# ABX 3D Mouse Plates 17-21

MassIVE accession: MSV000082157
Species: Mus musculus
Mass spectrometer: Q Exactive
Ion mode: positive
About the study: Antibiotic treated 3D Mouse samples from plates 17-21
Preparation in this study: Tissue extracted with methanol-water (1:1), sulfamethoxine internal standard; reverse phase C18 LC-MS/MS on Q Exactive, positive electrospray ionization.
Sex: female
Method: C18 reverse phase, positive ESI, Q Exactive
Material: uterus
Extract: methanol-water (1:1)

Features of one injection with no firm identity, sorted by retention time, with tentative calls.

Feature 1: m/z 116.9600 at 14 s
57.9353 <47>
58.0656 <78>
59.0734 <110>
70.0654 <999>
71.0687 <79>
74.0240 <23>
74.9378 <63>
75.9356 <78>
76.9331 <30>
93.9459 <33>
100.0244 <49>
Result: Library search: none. No formula scored well.

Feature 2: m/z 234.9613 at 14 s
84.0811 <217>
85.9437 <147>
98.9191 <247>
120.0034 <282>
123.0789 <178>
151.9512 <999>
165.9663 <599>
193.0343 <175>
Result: Reads as inorganic or metal-containing ion. A better scan would help confirm this.

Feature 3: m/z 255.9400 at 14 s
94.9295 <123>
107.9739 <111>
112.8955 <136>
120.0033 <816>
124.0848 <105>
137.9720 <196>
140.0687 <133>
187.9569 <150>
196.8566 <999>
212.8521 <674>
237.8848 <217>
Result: Reads as inorganic or metal-containing ion.

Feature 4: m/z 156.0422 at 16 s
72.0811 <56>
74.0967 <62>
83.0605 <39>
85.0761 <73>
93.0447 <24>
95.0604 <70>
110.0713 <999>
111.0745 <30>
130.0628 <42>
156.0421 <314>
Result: Reads as inorganic or metal-containing ion. A better scan would help confirm this.

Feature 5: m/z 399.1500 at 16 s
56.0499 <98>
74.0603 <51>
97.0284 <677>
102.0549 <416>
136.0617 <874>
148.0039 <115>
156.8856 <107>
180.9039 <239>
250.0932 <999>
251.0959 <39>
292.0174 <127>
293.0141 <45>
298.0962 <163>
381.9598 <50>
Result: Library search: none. No formula scored well. Small ions: 136.0617 C5H6N5+, 102.0549 C4H8NO2+, 97.0284 C5H5O2+, 74.0603 C3H8NO+, 56.0499 C3H6N+. Possible markers: 136.0617 (protonated adenine).

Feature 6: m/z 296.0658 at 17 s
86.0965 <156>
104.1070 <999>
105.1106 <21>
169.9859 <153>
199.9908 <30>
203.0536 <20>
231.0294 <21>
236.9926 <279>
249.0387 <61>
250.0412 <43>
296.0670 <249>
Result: [M+K]+ of C8H20NO6P, probably Glycero-3-phosphocholine, C[N+](C)(C)CCOP(=O)([O-])OCC(O)CO. Likely class: Glycerophospholipids.
Peak assignments: 86.0965 C5H12N+; 104.1070 C5H14NO+ choline; 236.9926 C5H11KO6P+ (piece *CCOP(=O)([O-])OCC(O)CO); 296.0670 precursor
Ranked candidates for C8H20NO6P [M+K]+: 0.82 Glycero-3-phosphocholine, C[N+](C)(C)CCOP(=O)([O-])OCC(O)CO; 0.18 something else

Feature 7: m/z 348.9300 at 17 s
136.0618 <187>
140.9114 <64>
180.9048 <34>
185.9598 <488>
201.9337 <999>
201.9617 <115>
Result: Reads as inorganic or metal-containing ion.

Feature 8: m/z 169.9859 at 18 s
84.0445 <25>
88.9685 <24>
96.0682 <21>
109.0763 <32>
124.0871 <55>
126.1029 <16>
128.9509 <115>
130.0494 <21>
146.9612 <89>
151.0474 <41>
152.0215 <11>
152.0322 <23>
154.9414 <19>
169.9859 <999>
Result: Reads as inorganic or metal-containing ion. A better scan would help confirm this.
